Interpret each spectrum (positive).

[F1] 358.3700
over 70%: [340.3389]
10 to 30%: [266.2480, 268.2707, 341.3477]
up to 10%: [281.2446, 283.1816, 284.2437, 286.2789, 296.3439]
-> Ion formula probably C22H48NO2+. Retention 13.7 min.

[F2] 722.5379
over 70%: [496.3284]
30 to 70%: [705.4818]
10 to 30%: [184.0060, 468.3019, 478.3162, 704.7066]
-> Ion formula probably C38H77NO9P+. A better scan would help confirm this. Much of the strong signal is not assigned to this ion. Retention 13.7 min.

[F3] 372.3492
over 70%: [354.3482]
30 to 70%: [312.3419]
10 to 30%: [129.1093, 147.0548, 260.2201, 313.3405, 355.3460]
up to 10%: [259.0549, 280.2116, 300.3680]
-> Ion formula probably C22H46NO3+. Much of the strong signal is not assigned to this ion. Retention 13.8 min.

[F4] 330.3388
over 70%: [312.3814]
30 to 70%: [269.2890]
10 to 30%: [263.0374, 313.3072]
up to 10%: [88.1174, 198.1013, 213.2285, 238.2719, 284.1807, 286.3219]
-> Ion formula probably C20H44NO2+. Much of the strong signal is not assigned to this ion. Retention 13.8 min.

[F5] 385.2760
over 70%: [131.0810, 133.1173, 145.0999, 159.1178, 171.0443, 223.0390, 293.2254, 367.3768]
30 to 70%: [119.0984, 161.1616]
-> Ion formula probably C25H37O3+. Much of the strong signal is not assigned to this ion. Retention 13.8 min.

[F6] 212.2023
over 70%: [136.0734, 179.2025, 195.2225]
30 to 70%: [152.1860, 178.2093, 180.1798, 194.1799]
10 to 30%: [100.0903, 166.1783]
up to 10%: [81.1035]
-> Ion formula probably C13H26NO+. A better scan would help confirm this. Much of the strong signal is not assigned to this ion. Retention 13.8 min.

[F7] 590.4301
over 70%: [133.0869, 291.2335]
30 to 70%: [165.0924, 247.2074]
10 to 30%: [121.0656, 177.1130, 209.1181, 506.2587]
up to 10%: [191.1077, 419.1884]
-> Tentatively CCCCCCCCCc1ccc(OCCOCCOCCOCCOCCOCCOCCOCCO)cc1 or a related isomer (C31H56O9, [M+NH4]+). Retention 13.8 min.
Ranked candidates for C31H56O9 [M+NH4]+: CCCCCCCCCc1ccc(OCCOCCOCCOCCOCCOCCOCCOCCO)cc1 0.33; CCC(C)CCC(CC)c1ccc(OCCOCCOCCOCCOCCOCCOCCOCCO)cc1 0.04; CCCCCCC(C)(C)c1ccc(OCCOCCOCCOCCOCCOCCOCCOCCO)cc1 0.04; CCCCC(CCCC)c1ccc(OCCOCCOCCOCCOCCOCCOCCOCCO)cc1 0.03; none of these 0.56
Fragment ions: 121.0656 C8H9O+; 165.0924 C10H13O2+; 191.1077 C12H15O2+; 209.1181 C12H17O3+; 247.2074 C17H27O+; 291.2335 C19H31O2+

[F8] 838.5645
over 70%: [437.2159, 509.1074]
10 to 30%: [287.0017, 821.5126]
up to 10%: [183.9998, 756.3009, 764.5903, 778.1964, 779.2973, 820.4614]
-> Ion formula probably C46H81NO10P+. Retention 13.9 min.

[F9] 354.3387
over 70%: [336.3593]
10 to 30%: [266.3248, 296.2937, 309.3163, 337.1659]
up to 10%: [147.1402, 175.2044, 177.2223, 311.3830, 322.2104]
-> Ion formula probably C22H44NO2+. Much of the strong signal is not assigned to this ion. Retention 13.9 min.

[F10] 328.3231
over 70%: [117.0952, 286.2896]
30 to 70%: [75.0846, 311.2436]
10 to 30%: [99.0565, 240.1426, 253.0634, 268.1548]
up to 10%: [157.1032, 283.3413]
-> Ion formula C20H42NO2+; adduct and structure open. Much of the strong signal is not assigned to this ion. Retention 13.9 min.

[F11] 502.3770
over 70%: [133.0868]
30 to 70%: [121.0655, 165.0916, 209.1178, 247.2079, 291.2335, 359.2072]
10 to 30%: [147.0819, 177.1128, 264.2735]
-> Tentatively CCCCCCCCCc1ccc(OCCOCCOCCOCCOCCOCCO)cc1 or a related isomer (C27H48O7, [M+NH4]+). Retention 13.9 min.
Ranked candidates for C27H48O7 [M+NH4]+: CCCCCCCCCc1ccc(OCCOCCOCCOCCOCCOCCO)cc1 0.37; CCCCCCC(C)(C)c1ccc(OCCOCCOCCOCCOCCOCCO)cc1 0.29; CCC(C)CCC(CC)c1ccc(OCCOCCOCCOCCOCCOCCO)cc1 0.04; none of these 0.30
Fragment ions: 121.0655 C8H9O+; 147.0819 C10H11O+; 165.0916 C10H13O2+; 209.1178 C12H17O3+; 247.2079 C17H27O+

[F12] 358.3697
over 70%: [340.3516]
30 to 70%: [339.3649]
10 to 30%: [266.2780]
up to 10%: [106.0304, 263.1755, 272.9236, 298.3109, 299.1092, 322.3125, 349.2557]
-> Ion formula probably C22H48NO2+. Retention 14.0 min.

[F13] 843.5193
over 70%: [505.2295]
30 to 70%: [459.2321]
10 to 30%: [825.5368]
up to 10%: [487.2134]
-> Ion formula C46H77NaO10P+; adduct and structure open. A better scan would help confirm this. Retention 14.0 min.

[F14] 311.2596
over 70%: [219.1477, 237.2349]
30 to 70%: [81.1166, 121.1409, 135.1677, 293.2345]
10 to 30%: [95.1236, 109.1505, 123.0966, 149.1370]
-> Ion formula C19H35O3+; adduct and structure open. A better scan would help confirm this. Much of the strong signal is not assigned to this ion. Retention 14.0 min.

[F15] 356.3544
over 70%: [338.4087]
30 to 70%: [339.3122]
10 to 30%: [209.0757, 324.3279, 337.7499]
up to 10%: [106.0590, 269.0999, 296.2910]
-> Ion formula C22H46NO2+; adduct and structure open. Much of the strong signal is not assigned to this ion. Retention 14.0 min.

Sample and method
Sample origin: Homo sapiens
MS platform: LTQ Orbitrap Velos
Study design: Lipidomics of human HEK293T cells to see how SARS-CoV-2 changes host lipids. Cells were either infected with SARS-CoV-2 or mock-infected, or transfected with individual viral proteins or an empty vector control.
Strain: HEK293T
Time: 48 h
Material: cells
Treatment: viral protein orf7a plasmid
Study: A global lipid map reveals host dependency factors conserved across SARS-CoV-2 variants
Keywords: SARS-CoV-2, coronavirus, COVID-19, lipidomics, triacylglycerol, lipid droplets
